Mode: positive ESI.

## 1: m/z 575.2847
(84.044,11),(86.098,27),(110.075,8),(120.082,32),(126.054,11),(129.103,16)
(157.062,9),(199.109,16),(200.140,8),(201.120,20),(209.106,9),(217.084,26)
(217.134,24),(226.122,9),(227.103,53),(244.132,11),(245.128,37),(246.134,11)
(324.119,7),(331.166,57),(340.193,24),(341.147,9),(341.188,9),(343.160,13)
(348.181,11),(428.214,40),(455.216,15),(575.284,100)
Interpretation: [M+H]+ of C27H38N6O8; a weak lead is NC(=O)CCC(NC(=O)C1CCCN1C(=O)C1CCCN1C(=O)C(N)Cc1ccccc1)C(=O)NC(CO)C(=O)O or something close to it. Likely class: Polypeptides. A better scan would help confirm this. Retention time: 115 s.
Peaks: 84.044 = C4H6NO+; 126.054 = C4H6N4O+•; 129.103 = C6H13N2O+; 157.062 = C6H9N2O3+; 199.109 = C12H13N3+•; 200.140 = C9H18N3O2+; 209.106 = C14H13N2+; 217.084 = C9H9N6O+; 217.134 = C13H17N2O+; 226.122 = C15H16NO+; 245.128 = C14H17N2O2+; 324.119 = C14H18N3O6+; 331.166 = C18H23N2O4+; 341.147 = C14H21N4O6+; 341.188 = C20H25N2O3+; 343.160 = C14H23N4O6+; 428.214 = C18H30N5O7+ (C9H9NO lost); 575.284 = C27H39N6O8+ (precursor)
Ranked candidates for C27H38N6O8 [M+H]+: NC(=O)CCC(NC(=O)C1CCCN1C(=O)C1CCCN1C(=O)C(N)Cc1ccccc1)C(=O)NC(CO)C(=O)O: 66%; none of these: 34%

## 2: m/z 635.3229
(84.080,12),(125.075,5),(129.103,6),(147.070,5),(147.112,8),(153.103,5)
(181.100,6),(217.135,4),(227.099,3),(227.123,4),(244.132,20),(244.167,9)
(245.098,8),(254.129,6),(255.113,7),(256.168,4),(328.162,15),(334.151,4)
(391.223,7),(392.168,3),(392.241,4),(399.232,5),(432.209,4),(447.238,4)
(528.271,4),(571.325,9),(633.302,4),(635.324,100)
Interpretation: Low-mass fragments fit 153.103 C8H13N2O+, 147.112 C6H15N2O2+, 84.080 C5H10N+. Commonly read as 84.080 (lysine or pipecolate immonium), though other structures fit. Retention time: 116 s.

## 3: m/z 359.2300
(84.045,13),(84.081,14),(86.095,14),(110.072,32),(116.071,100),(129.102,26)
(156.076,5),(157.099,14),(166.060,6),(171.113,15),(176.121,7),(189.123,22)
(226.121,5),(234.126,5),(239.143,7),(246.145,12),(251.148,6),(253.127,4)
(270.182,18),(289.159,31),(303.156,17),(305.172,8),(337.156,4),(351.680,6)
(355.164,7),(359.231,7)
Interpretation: C16H31N4O5+; most likely C16H30N4O5 as [M+H]+. No structure assigned. A better scan would help confirm this. Retention time: 116 s.
Peaks: 84.045 = C4H6NO+; 84.081 = C5H10N+; 110.072 = C5H8N3+; 116.071 = C5H10NO2+; 129.102 = C6H13N2O+; 166.060 = C7H8N3O2+ (C9H23NO3 lost); 171.113 = C8H15N2O2+ (C8H16N2O3 lost); 189.123 = C8H17N2O3+ (C8H14N2O2 lost); 246.145 = C10H20N3O4+ (C6H11NO lost); 270.182 = C13H24N3O3+ (C3H7NO2 lost); 359.231 = C16H31N4O5+ (precursor)

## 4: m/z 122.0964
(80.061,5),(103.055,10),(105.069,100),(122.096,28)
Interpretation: Ion formula probably C8H12N+. A better scan would help confirm this. Retention time: 116 s.

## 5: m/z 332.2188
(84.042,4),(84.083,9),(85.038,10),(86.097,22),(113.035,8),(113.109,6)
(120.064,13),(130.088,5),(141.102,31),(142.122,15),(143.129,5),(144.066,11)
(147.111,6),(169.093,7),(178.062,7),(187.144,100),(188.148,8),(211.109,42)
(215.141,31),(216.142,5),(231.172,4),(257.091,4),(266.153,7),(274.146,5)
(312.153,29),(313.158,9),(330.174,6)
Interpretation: C15H30N3O5+; most likely C15H29N3O5 as [M+H]+. No structure assigned. A better scan would help confirm this. Retention time: 118 s.
Peaks: 86.097 = C5H12N+; 113.035 = C4H5N2O2+; 141.102 = C7H13N2O+ (C8H17NO4 lost); 144.066 = C6H10NO3+ (C9H20N2O2 lost); 187.144 = C9H19N2O2+ (C6H11NO3 lost); 215.141 = C13H17N3+•; 231.172 = C11H23N2O3+ (C4H7NO2 lost)
Ranked candidates for C15H29N3O5 [M+H]+: Thr-Leu-Val, CC(C)CC(NC(=O)C(N)C(C)O)C(=O)NC(C(=O)O)C(C)C: 15%; Thr-Ile-Val, CCC(C)C(NC(=O)C(N)C(C)O)C(=O)NC(C(=O)O)C(C)C: 10%; none of these: 75%

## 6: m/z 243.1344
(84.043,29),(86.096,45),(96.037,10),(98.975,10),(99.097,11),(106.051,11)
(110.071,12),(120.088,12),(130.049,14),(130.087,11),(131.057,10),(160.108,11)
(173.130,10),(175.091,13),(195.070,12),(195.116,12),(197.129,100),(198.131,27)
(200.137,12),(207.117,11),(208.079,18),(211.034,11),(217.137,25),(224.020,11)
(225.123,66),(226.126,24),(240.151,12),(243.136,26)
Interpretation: C11H19N2O4+; most likely C11H18N2O4 as [M+H]+. No structure assigned. Likely class: Carboxylic acids and derivatives. Retention time: 118 s.
Peaks: 84.043 = C4H6NO+ (C7H13NO3 lost); 86.096 = C5H12N+ (C6H7NO4 lost); 106.051 = C3H8NO3+ (C8H11NO lost); 130.049 = C5H8NO3+ (C6H11NO lost); 130.087 = C6H12NO2+ (C5H7NO2 lost); 173.130 = C8H17N2O2+ (C3H2O2 lost); 197.129 = C10H17N2O2+ (CH2O2 lost); 225.123 = C11H17N2O3+ (H2O lost); 243.136 = C11H19N2O4+ (precursor)
Ranked candidates for C11H18N2O4 [M+H]+: Pyroglutamylleucine, CC(C)CC(NC(=O)C1CCC(=O)N1)C(=O)O: 38%; PyroglutamylIsoleucine, CCC(C)C(NC(=O)C1CCC(=O)N1)C(=O)O: 7%; none of these: 55%

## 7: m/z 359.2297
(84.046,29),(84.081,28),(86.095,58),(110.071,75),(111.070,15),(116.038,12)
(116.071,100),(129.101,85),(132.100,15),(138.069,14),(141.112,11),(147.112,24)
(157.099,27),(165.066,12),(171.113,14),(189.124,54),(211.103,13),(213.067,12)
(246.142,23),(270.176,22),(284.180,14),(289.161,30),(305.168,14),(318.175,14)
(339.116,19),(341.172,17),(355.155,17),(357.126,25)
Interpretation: Ion formula probably C16H31N4O5+. Retention time: 118 s.

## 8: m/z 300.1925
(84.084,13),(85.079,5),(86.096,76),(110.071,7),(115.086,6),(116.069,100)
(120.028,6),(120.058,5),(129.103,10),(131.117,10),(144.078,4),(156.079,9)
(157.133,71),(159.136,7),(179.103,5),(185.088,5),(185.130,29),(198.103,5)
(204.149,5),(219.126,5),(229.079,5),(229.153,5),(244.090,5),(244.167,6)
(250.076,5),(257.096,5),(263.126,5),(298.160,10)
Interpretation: C14H26N3O4+; most likely C14H25N3O4 as [M+H]+. No structure assigned. Likely class: Carboxylic acids and derivatives. Retention time: 119 s.
Peaks: 86.096 = C5H12N+; 110.071 = C5H8N3+ (C9H18O4 lost); 115.086 = C5H11N2O+ (C9H15NO3 lost); 120.028 = C3H6NO4+ (C11H20N2 lost); 129.103 = C6H13N2O+ (C8H13NO3 lost); 131.117 = C6H15N2O+ (C8H11NO3 lost); 144.078 = C5H10N3O2+ (C9H16O2 lost); 157.133 = C8H17N2O+ (C6H9NO3 lost); 179.103 = C6H15N2O4+ (C8H11N lost); 185.130 = C9H17N2O2+ (C5H9NO2 lost); 198.103 = C12H12N3+ (C2H14O4 lost); 204.149 = C12H18N3+ (C2H8O4 lost)
Ranked candidates for C14H25N3O4 [M+H]+: Ala-Ile-Pro, CCC(C)C(NC(=O)C(C)N)C(=O)N1CCCC1C(=O)O: 11%; Ala-Leu-Pro, CC(C)CC(NC(=O)C(C)N)C(=O)N1CCCC1C(=O)O: 9%; none of these: 80%

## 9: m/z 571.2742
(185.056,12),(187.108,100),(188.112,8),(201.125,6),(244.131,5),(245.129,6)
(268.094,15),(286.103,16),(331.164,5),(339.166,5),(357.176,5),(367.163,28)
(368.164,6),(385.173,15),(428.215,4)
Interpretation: C24H39N6O10+; most likely C24H38N6O10 as [M+H]+. No structure assigned. Retention time: 120 s.
Peaks: 185.056 = C7H9N2O4+; 187.108 = C8H15N2O3+; 245.129 = C14H17N2O2+; 268.094 = C11H14N3O5+; 286.103 = C11H16N3O6+; 385.173 = C16H25N4O7+ (C8H14N2O3 lost); 428.215 = C18H30N5O7+ (C6H9NO3 lost)

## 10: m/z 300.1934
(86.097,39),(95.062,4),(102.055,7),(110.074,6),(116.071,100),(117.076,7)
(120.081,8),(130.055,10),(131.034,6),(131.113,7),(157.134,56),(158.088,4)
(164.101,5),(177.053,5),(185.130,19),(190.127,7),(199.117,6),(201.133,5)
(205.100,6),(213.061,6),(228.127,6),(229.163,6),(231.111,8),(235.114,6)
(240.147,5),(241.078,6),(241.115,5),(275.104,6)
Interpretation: Ion formula probably C14H26N3O4+. Retention time: 120 s.
Peaks: 86.097 = C5H12N+; 102.055 = C4H8NO2+ (C10H18N2O2 lost); 116.071 = C5H10NO2+ (C9H16N2O2 lost); 120.081 = C8H10N+ (C6H16N2O4 lost); 131.034 = C5H7O4+ (C9H19N3 lost); 157.134 = C8H17N2O+ (C6H9NO3 lost); 185.130 = C9H17N2O2+ (C5H9NO2 lost)
Ranked candidates for C14H25N3O4 [M+H]+: Leu-Ala-Pro, CC(C)CC(N)C(=O)NC(C)C(=O)N1CCCC1C(=O)O: 15%; Ala-Ile-Pro, CCC(C)C(NC(=O)C(C)N)C(=O)N1CCCC1C(=O)O: 12%; Ile-Ala-Pro, CCC(C)C(N)C(=O)NC(C)C(=O)N1CCCC1C(=O)O: 10%; Ala-Leu-Pro, CC(C)CC(NC(=O)C(C)N)C(=O)N1CCCC1C(=O)O: 9%; none of these: 54%

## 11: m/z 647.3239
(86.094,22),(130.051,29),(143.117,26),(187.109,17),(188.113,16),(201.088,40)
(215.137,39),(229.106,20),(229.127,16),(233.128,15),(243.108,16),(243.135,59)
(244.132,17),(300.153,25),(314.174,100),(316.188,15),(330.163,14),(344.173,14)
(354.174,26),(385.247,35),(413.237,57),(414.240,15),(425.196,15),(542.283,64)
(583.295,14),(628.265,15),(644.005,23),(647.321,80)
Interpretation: C27H47N6O12+; most likely C27H46N6O12 as [M+H]+. No structure assigned. A better scan would help confirm this. Retention time: 120 s.
Peaks: 187.109 = C8H15N2O3+; 188.113 = C6H14N5O2+; 229.106 = C11H17O5+; 233.128 = C13H17N2O2+; 244.132 = C15H18NO2+; 314.174 = C19H24NO3+; 330.163 = C9H24N5O8+; 542.283 = C24H40N5O9+ (C3H7NO3 lost); 647.321 = C27H47N6O12+ (precursor)

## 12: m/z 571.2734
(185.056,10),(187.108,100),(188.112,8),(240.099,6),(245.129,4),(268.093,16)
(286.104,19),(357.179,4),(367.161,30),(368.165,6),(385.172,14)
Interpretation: C24H39N6O10+; most likely C24H38N6O10 as [M+H]+. No structure assigned. Retention time: 120 s.
Peaks: 187.108 = C8H15N2O3+; 240.099 = C10H14N3O4+; 245.129 = C14H17N2O2+; 268.093 = C11H14N3O5+; 286.104 = C11H16N3O6+; 385.172 = C16H25N4O7+ (C8H14N2O3 lost)

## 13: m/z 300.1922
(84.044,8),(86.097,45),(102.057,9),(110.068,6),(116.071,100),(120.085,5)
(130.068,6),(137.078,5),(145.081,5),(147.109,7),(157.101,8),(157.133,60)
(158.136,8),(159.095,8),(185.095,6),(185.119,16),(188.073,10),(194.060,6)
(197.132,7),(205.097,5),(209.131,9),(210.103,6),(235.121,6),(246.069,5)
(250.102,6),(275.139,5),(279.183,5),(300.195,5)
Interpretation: Ion formula probably C14H26N3O4+. Likely class: Carboxylic acids and derivatives. Retention time: 121 s.
Peaks: 84.044 = C4H6NO+; 86.097 = C5H12N+; 116.071 = C5H10NO2+ (C9H16N2O2 lost); 157.101 = C12H13+ (C2H13N3O4 lost); 185.095 = C13H13O+ (CH13N3O3 lost); 185.119 = C13H15N+•; 205.097 = C11H13N2O2+ (C3H13NO2 lost); 300.195 = C14H26N3O4+ (precursor)
Ranked candidates for C14H25N3O4 [M+H]+: Leu-Ala-Pro, CC(C)CC(N)C(=O)NC(C)C(=O)N1CCCC1C(=O)O: 18%; Ala-Ile-Pro, CCC(C)C(NC(=O)C(C)N)C(=O)N1CCCC1C(=O)O: 11%; Ile-Ala-Pro, CCC(C)C(N)C(=O)NC(C)C(=O)N1CCCC1C(=O)O: 10%; Ala-Leu-Pro, CC(C)CC(NC(=O)C(C)N)C(=O)N1CCCC1C(=O)O: 9%; none of these: 52%

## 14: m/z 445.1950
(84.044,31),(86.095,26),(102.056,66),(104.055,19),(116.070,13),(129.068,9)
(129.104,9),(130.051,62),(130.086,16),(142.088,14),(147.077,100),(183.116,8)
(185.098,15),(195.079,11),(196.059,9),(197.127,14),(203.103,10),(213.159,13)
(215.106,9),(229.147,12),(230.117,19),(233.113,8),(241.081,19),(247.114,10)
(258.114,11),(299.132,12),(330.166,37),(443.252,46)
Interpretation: Low-mass fragments fit 147.077 C5H11N2O3+, 130.051 C5H8NO3+, 116.070 C5H10NO2+, 102.056 C4H8NO2+, 84.044 C4H6NO+. Commonly read as 84.044 (glutamate or glutamine fragment), though other structures fit. Retention time: 121 s.

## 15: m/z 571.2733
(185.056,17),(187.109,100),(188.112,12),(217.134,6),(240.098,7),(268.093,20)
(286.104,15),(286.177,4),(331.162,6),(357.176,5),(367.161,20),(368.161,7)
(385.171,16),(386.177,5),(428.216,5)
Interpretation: C24H39N6O10+; most likely C24H38N6O10 as [M+H]+. No structure assigned. Retention time: 121 s.
Peaks: 185.056 = C7H9N2O4+; 187.109 = C8H15N2O3+; 217.134 = C13H17N2O+; 240.098 = C10H14N3O4+; 268.093 = C11H14N3O5+; 286.104 = C11H16N3O6+; 331.162 = C13H23N4O6+; 385.171 = C16H25N4O7+ (C8H14N2O3 lost)

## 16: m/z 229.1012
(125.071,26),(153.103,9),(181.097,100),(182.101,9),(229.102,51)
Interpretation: [M+H]+ of C10H16N2O2S; a weak lead is cyclo(methionylpropyl), CSCCC1NC(=O)C2CCCN2C1=O or something close to it. Retention time: 122 s.
Peaks: 125.071 = C6H9N2O+ (C4H8OS lost); 153.103 = C8H13N2O+ (C2H4OS lost); 181.097 = C9H13N2O2+ (CH4S lost); 229.102 = C10H17N2O2S+ (precursor)
Ranked candidates for C10H16N2O2S [M+H]+: cyclo(methionylpropyl), CSCCC1NC(=O)C2CCCN2C1=O: 60%; none of these: 40%

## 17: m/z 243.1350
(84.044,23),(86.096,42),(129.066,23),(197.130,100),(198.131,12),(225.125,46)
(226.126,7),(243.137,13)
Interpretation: C11H19N2O4+; most likely C11H18N2O4 as [M+H]+. No structure assigned. Likely class: Carboxylic acids and derivatives. Retention time: 122 s.
Peaks: 84.044 = C4H6NO+ (C7H13NO3 lost); 86.096 = C5H12N+ (C6H7NO4 lost); 129.066 = C5H9N2O2+ (C6H10O2 lost); 197.130 = C10H17N2O2+ (CH2O2 lost)
Ranked candidates for C11H18N2O4 [M+H]+: 3-(5-butan-2-yl-3,6-dioxopiperazin-2-yl)propanoic acid, CCC(C)C1NC(=O)C(CCC(=O)O)NC1=O: 7%; PyroglutamylIsoleucine, CCC(C)C(NC(=O)C1CCC(=O)N1)C(=O)O: 6%; Pyroglutamylleucine, CC(C)CC(NC(=O)C1CCC(=O)N1)C(=O)O: 5%; none of these: 82%

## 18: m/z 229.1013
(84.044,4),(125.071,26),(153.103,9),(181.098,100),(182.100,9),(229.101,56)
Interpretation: [M+H]+ of C10H16N2O2S; a weak lead is cyclo(methionylpropyl), CSCCC1NC(=O)C2CCCN2C1=O or something close to it. Retention time: 123 s.
Peaks: 84.044 = C4H6NO+ (C6H11NOS lost); 125.071 = C6H9N2O+ (C4H8OS lost); 153.103 = C8H13N2O+ (C2H4OS lost); 181.098 = C9H13N2O2+ (CH4S lost); 229.101 = C10H17N2O2S+ (precursor)
Ranked candidates for C10H16N2O2S [M+H]+: cyclo(methionylpropyl), CSCCC1NC(=O)C2CCCN2C1=O: 60%; none of these: 40%

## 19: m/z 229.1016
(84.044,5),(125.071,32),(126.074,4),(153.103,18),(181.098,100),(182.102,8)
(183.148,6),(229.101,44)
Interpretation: [M+H]+ of C10H16N2O2S; a weak lead is cyclo(methionylpropyl), CSCCC1NC(=O)C2CCCN2C1=O or something close to it. Retention time: 124 s.
Peaks: 84.044 = C4H6NO+ (C6H11NOS lost); 125.071 = C6H9N2O+ (C4H8OS lost); 153.103 = C8H13N2O+ (C2H4OS lost); 181.098 = C9H13N2O2+ (CH4S lost); 229.101 = C10H17N2O2S+ (precursor)
Ranked candidates for C10H16N2O2S [M+H]+: cyclo(methionylpropyl), CSCCC1NC(=O)C2CCCN2C1=O: 59%; none of these: 41%

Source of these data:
Acquired on: maXis 4G
Method: direct injection, maXis 4G
Run type: blank
Title: AMG Bloom Attack untreated supernatant
Keywords: bloom, bacteria, cultures
